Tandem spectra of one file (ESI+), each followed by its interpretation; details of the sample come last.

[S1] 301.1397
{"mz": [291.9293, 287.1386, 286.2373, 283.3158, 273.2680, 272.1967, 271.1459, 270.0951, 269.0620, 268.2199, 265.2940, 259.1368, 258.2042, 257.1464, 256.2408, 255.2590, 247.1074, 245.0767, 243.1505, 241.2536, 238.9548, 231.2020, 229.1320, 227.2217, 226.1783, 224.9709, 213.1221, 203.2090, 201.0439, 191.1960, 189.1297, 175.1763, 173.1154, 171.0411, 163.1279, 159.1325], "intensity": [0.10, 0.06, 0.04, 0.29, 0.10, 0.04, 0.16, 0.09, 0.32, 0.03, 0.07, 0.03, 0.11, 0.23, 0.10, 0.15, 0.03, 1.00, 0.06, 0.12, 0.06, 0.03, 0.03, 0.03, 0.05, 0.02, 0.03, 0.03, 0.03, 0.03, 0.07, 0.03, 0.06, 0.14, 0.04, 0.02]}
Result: Tentative composition C16H22NaO4+. Another ion of the same compound would help confirm this. It comes off at 12.0 min.

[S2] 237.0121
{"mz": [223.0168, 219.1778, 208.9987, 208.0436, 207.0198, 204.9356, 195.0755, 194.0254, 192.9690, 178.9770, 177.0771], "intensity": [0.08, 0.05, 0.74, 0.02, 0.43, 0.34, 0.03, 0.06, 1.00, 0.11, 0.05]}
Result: Reads as inorganic or metal-containing ion. A better scan would help confirm this. It comes off at 12.1 min.

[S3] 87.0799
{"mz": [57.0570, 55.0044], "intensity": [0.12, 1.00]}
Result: Tentative composition C5H11O+. A better scan would help confirm this. Some main peaks are unassigned, so the spectrum may be mixed. It comes off at 12.1 min.

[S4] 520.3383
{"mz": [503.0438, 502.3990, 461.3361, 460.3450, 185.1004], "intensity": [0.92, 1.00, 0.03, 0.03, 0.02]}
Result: Tentative composition C26H51NO7P+. A better scan would help confirm this. Some main peaks are unassigned, so the spectrum may be mixed. It comes off at 12.2 min.

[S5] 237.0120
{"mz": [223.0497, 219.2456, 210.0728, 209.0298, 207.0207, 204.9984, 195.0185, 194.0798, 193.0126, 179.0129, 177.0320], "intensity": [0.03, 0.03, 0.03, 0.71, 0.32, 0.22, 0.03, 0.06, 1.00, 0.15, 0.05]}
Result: Reads as inorganic or metal-containing ion. A better scan would help confirm this. It comes off at 12.5 min.

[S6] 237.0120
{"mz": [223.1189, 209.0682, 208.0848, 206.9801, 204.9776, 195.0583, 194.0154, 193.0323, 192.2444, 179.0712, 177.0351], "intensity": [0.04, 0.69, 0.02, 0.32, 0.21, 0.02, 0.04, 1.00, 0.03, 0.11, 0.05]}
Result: Reads as inorganic or metal-containing ion. A better scan would help confirm this. It comes off at 12.5 min.

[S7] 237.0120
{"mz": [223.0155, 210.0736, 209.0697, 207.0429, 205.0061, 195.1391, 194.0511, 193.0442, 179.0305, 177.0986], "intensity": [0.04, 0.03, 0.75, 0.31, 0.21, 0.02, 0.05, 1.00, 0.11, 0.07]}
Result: Reads as inorganic or metal-containing ion. A better scan would help confirm this. It comes off at 12.5 min.

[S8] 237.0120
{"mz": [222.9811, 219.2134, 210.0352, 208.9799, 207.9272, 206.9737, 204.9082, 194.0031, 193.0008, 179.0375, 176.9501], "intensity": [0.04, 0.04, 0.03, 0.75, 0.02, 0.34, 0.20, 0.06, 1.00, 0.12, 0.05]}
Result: Reads as inorganic or metal-containing ion. A better scan would help confirm this. It comes off at 12.6 min.

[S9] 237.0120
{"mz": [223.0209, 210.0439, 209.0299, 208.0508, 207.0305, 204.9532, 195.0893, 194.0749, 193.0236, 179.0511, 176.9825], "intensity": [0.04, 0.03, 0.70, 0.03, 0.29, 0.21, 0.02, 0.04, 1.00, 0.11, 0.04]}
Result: Reads as inorganic or metal-containing ion. A better scan would help confirm this. It comes off at 12.6 min.

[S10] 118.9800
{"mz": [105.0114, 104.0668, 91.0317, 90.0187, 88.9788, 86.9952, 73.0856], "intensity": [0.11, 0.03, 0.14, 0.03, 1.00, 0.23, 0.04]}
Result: Reads as inorganic or metal-containing ion. A better scan would help confirm this. It comes off at 12.6 min.

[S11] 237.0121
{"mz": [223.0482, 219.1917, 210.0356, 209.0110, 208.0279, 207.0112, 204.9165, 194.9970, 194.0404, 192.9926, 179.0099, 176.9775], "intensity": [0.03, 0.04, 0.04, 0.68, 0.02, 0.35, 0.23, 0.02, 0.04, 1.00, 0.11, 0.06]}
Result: Reads as inorganic or metal-containing ion. A better scan would help confirm this. It comes off at 12.6 min.

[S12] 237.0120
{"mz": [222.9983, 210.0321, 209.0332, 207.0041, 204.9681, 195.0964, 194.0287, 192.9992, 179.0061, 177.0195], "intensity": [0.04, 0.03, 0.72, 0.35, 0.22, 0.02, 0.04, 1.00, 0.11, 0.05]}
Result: Reads as inorganic or metal-containing ion. A better scan would help confirm this. It comes off at 12.6 min.

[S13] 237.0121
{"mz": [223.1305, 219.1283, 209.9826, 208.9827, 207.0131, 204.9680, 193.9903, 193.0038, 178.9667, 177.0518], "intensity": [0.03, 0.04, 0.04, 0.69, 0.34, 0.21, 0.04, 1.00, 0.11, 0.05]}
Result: Reads as inorganic or metal-containing ion. A better scan would help confirm this. It comes off at 12.6 min.

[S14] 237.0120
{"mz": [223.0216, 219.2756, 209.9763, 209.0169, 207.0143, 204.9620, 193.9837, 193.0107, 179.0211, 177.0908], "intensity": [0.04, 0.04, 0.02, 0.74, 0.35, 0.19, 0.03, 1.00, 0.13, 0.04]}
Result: Reads as inorganic or metal-containing ion. A better scan would help confirm this. It comes off at 12.7 min.

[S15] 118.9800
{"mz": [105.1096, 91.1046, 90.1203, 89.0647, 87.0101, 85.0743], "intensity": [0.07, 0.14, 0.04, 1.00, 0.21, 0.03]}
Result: Reads as inorganic or metal-containing ion. A better scan would help confirm this. It comes off at 12.7 min.

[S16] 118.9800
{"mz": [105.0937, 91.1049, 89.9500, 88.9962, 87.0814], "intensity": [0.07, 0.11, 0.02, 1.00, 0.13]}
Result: Reads as inorganic or metal-containing ion. A better scan would help confirm this. It comes off at 12.7 min.

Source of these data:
Source: Homo sapiens
MS platform: LTQ Orbitrap Velos (Thermo Scientific)
Material: maternal plasma
Title: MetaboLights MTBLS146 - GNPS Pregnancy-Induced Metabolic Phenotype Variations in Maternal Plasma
